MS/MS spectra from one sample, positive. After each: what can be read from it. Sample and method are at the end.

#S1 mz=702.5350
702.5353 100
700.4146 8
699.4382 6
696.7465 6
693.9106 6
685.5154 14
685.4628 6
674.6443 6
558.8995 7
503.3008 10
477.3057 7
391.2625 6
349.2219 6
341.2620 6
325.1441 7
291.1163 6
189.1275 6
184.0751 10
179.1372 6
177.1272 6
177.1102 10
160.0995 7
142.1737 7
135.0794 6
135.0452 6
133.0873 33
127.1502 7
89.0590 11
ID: By mass alone: 89.0590 C4H9O2+. Often a marker: 89.0590 (polyethylene glycol unit); isomers are possible. Retention time: 6.9 min.

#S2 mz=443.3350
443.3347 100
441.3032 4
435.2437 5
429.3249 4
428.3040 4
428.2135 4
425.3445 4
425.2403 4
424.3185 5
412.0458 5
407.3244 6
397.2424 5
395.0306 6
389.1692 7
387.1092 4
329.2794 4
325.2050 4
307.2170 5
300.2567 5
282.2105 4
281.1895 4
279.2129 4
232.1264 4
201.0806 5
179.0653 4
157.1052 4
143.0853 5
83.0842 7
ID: Ion formula probably C23H48NaO6+. This ion alone may not settle the call. Retention time: 7.0 min.

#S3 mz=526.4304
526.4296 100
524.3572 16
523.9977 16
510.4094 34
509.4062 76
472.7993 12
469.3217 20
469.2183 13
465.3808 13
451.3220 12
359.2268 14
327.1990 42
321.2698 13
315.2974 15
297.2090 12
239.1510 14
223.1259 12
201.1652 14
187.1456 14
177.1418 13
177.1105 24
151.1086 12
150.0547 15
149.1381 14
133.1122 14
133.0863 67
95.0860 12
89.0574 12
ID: Ion formula probably C27H60NO8+. This spectrum alone may not be enough to confirm it. Retention time: 7.0 min.

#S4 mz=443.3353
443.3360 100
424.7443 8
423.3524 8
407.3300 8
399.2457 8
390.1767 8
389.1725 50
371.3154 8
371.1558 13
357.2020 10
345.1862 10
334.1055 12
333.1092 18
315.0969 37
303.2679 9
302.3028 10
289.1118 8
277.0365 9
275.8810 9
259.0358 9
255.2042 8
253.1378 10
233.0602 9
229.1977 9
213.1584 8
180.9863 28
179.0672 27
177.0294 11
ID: Ion formula probably C23H48NaO6+. This ion alone may not settle the call. Some main peaks are unassigned, so the spectrum may be mixed. Retention time: 7.0 min.

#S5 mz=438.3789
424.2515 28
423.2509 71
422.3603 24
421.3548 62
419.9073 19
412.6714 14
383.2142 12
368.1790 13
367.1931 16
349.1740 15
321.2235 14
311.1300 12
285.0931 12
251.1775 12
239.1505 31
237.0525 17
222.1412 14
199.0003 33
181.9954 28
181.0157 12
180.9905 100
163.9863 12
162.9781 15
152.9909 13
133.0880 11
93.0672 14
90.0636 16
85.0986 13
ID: Composition C23H52NO6+; not identified further. This scan alone may not settle the call. Some main peaks are unassigned, so the spectrum may be mixed. Retention time: 7.0 min.

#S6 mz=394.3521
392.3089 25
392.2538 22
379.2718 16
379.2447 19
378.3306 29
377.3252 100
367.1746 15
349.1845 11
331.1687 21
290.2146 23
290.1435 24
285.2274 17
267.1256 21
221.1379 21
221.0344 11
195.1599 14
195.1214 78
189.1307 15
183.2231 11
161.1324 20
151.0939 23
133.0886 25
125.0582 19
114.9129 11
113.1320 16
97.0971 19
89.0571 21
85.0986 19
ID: Precursor loses NH3 to 377.3252. Ion formula probably C21H48NO5+. This scan alone may not settle the call. Some main peaks are unassigned, so the spectrum may be mixed. Retention time: 7.0 min.

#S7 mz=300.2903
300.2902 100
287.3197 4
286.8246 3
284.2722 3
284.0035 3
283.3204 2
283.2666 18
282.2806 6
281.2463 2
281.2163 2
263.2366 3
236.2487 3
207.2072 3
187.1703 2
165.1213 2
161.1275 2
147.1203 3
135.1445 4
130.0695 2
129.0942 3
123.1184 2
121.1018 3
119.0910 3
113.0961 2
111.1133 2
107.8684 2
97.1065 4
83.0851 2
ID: Composition C18H38NO2+; not identified further. Retention time: 7.0 min.

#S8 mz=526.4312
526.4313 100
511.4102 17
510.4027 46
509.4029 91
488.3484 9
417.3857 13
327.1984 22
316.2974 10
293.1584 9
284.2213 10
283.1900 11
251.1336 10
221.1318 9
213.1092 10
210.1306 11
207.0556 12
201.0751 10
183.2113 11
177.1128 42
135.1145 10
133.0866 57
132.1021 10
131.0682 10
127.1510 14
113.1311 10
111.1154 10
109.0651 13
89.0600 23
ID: Precursor loses NH3 to 509.4029. Ion formula probably C27H60NO8+. This spectrum alone may not be enough to confirm it. Retention time: 7.0 min.

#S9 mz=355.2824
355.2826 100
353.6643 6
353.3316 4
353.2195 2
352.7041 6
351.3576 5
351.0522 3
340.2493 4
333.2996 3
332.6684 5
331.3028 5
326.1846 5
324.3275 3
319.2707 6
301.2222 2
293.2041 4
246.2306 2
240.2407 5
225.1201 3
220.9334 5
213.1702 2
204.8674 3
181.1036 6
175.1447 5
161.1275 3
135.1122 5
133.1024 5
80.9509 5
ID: Composition C19H40NaO4+; not identified further. This ion alone may not settle the call. Retention time: 7.0 min.

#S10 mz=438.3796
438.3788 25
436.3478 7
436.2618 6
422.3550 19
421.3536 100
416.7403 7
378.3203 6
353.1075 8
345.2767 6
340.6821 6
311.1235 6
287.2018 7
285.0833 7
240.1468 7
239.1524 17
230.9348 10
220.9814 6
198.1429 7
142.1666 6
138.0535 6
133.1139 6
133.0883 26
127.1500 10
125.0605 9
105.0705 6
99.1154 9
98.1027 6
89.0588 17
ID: Precursor loses NH3 to 421.3536. Composition C23H52NO6+; not identified further. Class: Organooxygen compounds. This scan alone may not settle the call. Retention time: 7.0 min.

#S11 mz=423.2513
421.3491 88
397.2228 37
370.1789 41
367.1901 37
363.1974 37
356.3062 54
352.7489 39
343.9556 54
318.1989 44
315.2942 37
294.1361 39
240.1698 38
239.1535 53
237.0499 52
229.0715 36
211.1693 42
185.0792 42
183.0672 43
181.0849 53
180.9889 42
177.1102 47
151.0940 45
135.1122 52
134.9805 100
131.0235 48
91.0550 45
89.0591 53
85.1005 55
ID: Composition C20H40O7P+; not identified further. This scan alone may not settle the call. Some main peaks are unassigned, so the spectrum may be mixed. Retention time: 7.0 min.

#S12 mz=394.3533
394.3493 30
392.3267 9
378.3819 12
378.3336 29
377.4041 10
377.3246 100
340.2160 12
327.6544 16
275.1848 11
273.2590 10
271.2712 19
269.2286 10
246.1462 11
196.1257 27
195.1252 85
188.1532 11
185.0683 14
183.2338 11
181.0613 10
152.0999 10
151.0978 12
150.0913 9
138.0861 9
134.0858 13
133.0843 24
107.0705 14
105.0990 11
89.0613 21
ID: Ion formula probably C21H48NO5+. Retention time: 7.1 min.

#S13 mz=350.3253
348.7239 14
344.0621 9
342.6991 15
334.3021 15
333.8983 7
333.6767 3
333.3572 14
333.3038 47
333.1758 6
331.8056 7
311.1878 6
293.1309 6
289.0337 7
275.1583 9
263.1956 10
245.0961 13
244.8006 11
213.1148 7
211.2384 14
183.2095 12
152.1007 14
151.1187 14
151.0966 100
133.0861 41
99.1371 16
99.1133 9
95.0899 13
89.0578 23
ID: Ion formula probably C19H44NO4+. This scan alone may not settle the call. Retention time: 7.1 min.

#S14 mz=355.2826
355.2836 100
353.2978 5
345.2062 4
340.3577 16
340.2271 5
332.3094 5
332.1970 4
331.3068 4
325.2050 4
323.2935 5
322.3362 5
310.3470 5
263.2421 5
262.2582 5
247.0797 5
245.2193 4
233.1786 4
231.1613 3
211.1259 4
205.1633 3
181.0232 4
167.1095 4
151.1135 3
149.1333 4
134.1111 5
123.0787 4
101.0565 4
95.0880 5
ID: Composition C19H40NaO4+; not identified further. This ion alone may not settle the call. Retention time: 7.1 min.

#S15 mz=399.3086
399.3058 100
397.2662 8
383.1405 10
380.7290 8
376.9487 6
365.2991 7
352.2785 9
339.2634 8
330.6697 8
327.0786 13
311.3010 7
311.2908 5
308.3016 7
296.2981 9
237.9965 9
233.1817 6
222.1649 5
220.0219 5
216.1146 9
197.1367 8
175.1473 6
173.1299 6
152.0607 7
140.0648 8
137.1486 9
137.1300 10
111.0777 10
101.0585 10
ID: Ion formula probably C21H44NaO5+. This ion alone may not settle the call. Retention time: 7.1 min.

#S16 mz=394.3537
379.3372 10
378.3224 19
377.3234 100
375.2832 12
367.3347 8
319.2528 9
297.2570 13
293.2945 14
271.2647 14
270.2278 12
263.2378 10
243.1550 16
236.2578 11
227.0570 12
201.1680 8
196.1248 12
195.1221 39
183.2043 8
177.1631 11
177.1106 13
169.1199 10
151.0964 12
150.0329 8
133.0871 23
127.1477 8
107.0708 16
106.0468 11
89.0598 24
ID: Ion formula probably C21H48NO5+. Retention time: 7.1 min.

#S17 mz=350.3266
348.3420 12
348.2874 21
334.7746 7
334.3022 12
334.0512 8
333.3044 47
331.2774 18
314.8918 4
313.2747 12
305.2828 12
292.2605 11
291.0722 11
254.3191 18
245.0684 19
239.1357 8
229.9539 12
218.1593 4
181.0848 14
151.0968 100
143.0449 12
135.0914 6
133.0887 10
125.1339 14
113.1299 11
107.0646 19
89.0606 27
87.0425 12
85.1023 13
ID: C19H44NO4+; most likely C19H40O4 as [M+NH4]+. No structure assigned. Retention time: 7.1 min.

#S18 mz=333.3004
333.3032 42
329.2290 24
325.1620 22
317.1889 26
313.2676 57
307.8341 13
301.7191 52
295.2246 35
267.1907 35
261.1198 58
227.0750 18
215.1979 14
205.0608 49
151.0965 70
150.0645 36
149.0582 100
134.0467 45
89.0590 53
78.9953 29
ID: Composition C19H41O4+; not identified further. This scan alone may not settle the call. Some main peaks are unassigned, so the spectrum may be mixed. Retention time: 7.2 min.

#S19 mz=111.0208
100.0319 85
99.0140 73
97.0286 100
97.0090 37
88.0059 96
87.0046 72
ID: Ion formula probably C2H8O3P+. This scan alone may not settle the call. Some main peaks are unassigned, so the spectrum may be mixed. Retention time: 7.3 min.

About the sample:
Source: Homo sapiens
Instrument: maXis
Material: skin swab
Extract: ethanol-water (1:1)
Method: C18 reverse phase, ESI positive, maXis
Clinical group: psoriasis
Project: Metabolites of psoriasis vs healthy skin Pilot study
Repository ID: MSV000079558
